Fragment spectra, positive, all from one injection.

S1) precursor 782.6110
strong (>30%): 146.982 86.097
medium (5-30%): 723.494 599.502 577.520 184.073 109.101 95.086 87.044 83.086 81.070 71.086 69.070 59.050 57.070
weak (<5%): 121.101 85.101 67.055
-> Fragments with one fitting formula: 109.101 C8H13+, 95.086 C7H11+, 87.044 C4H7O2+, 86.097 C5H12N+, 83.086 C6H11+, 81.070 C6H9+, 71.086 C5H11+, 69.070 C5H9+, 59.050 C3H7O+, 57.070 C4H9+. No confident formula. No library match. RT 7.6 min.

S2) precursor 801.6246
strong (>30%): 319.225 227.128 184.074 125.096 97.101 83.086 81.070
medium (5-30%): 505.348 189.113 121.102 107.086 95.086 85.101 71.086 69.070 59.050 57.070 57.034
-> Fragments with one fitting formula: 107.086 C8H11+, 97.101 C7H13+, 95.086 C7H11+, 85.101 C6H13+, 83.086 C6H11+, 81.070 C6H9+, 71.086 C5H11+, 69.070 C5H9+, 59.050 C3H7O+, 57.070 C4H9+, 57.034 C3H5O+. No confident formula. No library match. RT 7.6 min.

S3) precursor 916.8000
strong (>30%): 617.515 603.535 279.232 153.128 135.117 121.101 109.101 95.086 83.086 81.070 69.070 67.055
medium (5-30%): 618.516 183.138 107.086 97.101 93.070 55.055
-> Best ion formula, uncertain: C57H106NO7+. RT 7.6 min.
Assigned peaks: 55.055 C4H7+ | 67.055 C5H7+ | 69.070 C5H9+ | 81.070 C6H9+ | 83.086 C6H11+ | 93.070 C7H9+ | 95.086 C7H11+ | 97.101 C7H13+ | 107.086 C8H11+ | 109.101 C8H13+ | 135.117 C10H15+ | 153.128 C10H17O+ | 183.138 C11H19O2+ | 279.232 C18H31O2+ | 603.535 C39H71O4+ | 617.515 C39H69O5+

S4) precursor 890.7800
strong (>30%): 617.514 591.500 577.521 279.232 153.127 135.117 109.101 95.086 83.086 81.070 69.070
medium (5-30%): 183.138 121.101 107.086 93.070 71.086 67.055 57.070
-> Best ion formula, uncertain: C55H104NO7+. RT 7.7 min.
Assigned peaks: 57.070 C4H9+ | 67.055 C5H7+ | 69.070 C5H9+ | 71.086 C5H11+ | 81.070 C6H9+ | 83.086 C6H11+ | 93.070 C7H9+ | 95.086 C7H11+ | 107.086 C8H11+ | 109.101 C8H13+ | 135.117 C10H15+ | 153.127 C10H17O+ | 183.138 C11H19O2+ | 279.232 C18H31O2+ | 577.521 C37H69O4+ | 591.500 C37H67O5+ | 617.514 C39H69O5+

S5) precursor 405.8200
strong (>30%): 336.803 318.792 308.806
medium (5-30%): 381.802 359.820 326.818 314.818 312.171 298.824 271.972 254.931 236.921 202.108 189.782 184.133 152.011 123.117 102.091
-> Reads as inorganic or metal-containing ion. Estimated probability 0.80. RT 7.9 min.

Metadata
Source: Homo sapiens
MS platform: Q Exactive
Run details: extract: ethanol-water (9:1); material: vagina; clinical group: healthy; method: C18 positive ESI, Q Exactive
Dataset: Amerindians UrbanizationGradient
MassIVE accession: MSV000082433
